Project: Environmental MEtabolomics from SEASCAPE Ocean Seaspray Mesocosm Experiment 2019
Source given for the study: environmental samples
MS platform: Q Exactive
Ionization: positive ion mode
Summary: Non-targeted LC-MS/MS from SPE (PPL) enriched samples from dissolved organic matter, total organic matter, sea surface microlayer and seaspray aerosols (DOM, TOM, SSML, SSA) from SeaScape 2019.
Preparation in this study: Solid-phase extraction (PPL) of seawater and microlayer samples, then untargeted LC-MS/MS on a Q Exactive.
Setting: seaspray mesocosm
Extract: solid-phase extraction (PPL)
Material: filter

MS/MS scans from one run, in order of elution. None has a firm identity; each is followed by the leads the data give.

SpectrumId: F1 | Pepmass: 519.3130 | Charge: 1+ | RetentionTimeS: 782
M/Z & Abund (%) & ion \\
447.2926 & 100 & C21H44NaO8+ loss of C3H4O2 \\
519.3135 & 59 & precursor \\
448.2961 & 19 &  \\
//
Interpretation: Ion C24H48NaO10+, likely [M+Na]+ of C24H48O10; structure open. Likely class: Carboxylic acids and derivatives.
Chance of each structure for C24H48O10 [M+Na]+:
  CC(O)COC(C)COC(C)COC(C)COC(C)COC(C)COC(C)COCCC(=O)O, p=0.22
  CC(O)COC(C)COC(C)COC(C)COC(C)COC(C)COC(C)COC(C)C(=O)O (in silico), p=0.04
  CCCCCCCOCCOCCOCCOCCOCCOCCOCCOCCC(=O)O, p=0.03
  CC(CO)OCC(C)OCC(C)OCC(C)OCC(C)OCC(C)OCC(C)OCCC(=O)O (in silico), p=0.03
  other, p=0.68

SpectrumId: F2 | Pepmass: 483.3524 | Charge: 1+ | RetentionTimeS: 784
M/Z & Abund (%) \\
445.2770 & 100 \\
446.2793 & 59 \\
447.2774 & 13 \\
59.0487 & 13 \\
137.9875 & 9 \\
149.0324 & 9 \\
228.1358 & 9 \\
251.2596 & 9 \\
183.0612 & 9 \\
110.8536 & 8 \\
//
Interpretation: Composition C24H51O9+; not identified further. A better scan would help confirm this.

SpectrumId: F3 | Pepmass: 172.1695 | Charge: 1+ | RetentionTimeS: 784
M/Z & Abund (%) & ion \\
172.1696 & 100 & precursor \\
116.1069 & 12 & C6H14NO+ (piece *N(CCCC)C(C)=O) \\
130.1590 & 11 & C8H20N+ loss of C2H2O \\
60.0442 & 1 & C2H6NO+ \\
//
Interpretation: [M+H]+ of C10H21NO, probably N,N-Dibutylacetamide, CCCCN(CCCC)C(C)=O.
Chance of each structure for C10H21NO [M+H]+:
  N,N-Dibutylacetamide, CCCCN(CCCC)C(C)=O, p=0.71
  other, p=0.29
